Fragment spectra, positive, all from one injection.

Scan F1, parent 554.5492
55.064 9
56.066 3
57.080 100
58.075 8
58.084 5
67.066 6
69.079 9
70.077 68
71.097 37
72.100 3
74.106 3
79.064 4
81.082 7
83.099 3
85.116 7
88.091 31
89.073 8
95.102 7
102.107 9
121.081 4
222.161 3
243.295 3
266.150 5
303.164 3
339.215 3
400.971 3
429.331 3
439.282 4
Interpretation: Ion formula probably C35H72NO3+. This scan alone may not settle the call. Some main peaks are unassigned, so the spectrum may be mixed. Elutes at 156 s.

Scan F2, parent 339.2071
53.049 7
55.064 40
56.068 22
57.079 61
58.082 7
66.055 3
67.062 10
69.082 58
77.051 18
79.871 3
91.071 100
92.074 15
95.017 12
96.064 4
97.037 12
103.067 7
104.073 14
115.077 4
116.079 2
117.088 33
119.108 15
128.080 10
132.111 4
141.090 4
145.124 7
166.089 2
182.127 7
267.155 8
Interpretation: Ion formula probably C21H27N2O2+. This scan alone may not settle the call. Some main peaks are unassigned, so the spectrum may be mixed. Elutes at 156 s.

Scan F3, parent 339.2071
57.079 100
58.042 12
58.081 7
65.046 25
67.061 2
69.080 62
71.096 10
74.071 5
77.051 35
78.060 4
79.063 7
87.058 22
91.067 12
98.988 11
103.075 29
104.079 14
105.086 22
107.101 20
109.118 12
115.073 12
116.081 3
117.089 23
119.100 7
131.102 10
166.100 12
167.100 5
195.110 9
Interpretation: Ion formula probably C21H27N2O2+. This scan alone may not settle the call. Some main peaks are unassigned, so the spectrum may be mixed. Elutes at 156 s.

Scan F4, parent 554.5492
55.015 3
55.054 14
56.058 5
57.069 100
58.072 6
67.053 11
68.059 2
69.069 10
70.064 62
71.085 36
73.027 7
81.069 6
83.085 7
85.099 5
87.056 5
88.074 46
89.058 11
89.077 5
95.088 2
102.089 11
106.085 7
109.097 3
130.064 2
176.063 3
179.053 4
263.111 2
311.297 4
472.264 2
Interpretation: Ion formula probably C35H72NO3+. Confidence 0.88. Elutes at 157 s.
Peaks: 83.085: C6H11+; 81.069: C6H9+; 73.027: C3H5O2+; 71.085: C5H11+; 69.069: C5H9+; 67.053: C5H7+; 57.069: C4H9+; 55.054: C4H7+

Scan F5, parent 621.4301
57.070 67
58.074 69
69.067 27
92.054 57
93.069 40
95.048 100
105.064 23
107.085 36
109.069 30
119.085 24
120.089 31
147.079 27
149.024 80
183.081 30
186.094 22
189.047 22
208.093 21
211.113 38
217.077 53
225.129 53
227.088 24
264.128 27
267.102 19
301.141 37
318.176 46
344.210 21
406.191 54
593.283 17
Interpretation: Small ions: 107.085 C8H11+, 105.064 C3H9N2O2+, 57.070 C4H9+. Elutes at 157 s.

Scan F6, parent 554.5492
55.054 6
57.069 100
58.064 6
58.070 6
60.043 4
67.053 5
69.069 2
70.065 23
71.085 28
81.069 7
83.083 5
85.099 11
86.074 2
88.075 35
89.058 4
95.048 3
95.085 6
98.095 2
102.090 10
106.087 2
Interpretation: Ion formula probably C35H72NO3+. Confidence 0.88. Elutes at 158 s.
Peaks: 95.085: C7H11+; 85.099: C6H13+; 81.069: C6H9+; 71.085: C5H11+; 67.053: C5H7+; 57.069: C4H9+; 55.054: C4H7+

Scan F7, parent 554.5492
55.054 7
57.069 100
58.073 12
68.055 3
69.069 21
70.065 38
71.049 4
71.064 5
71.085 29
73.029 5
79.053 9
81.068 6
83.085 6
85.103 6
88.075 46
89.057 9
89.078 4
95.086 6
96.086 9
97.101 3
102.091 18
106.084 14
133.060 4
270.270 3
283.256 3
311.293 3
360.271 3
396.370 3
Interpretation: Ion formula probably C35H72NO3+. Confidence 0.88. Elutes at 158 s.
Peaks: 95.086: C7H11+; 83.085: C6H11+; 81.068: C6H9+; 79.053: C6H7+; 73.029: C3H5O2+; 71.085: C5H11+; 71.049: C4H7O+; 69.069: C5H9+; 57.069: C4H9+; 55.054: C4H7+

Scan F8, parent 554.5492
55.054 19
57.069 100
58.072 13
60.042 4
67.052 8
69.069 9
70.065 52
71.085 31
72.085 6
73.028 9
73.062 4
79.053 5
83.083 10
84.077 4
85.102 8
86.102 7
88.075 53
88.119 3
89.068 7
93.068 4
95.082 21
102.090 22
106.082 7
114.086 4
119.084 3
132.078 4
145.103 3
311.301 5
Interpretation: Ion formula probably C35H72NO3+. Confidence 0.88. Elutes at 159 s.
Peaks: 85.102: C6H13+; 79.053: C6H7+; 73.028: C3H5O2+; 71.085: C5H11+; 69.069: C5H9+; 57.069: C4H9+; 55.054: C4H7+

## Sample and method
Species: Antarctic bacteria
Instrument: Agilent QTOF
Study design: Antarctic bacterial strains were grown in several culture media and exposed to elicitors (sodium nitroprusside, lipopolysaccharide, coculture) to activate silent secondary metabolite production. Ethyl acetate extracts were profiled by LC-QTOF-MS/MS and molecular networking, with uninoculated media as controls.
This injection: medium: ES
Project: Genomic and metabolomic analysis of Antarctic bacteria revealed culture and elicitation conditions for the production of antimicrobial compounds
Keywords: Metabolome, Antarctic, Bacteria
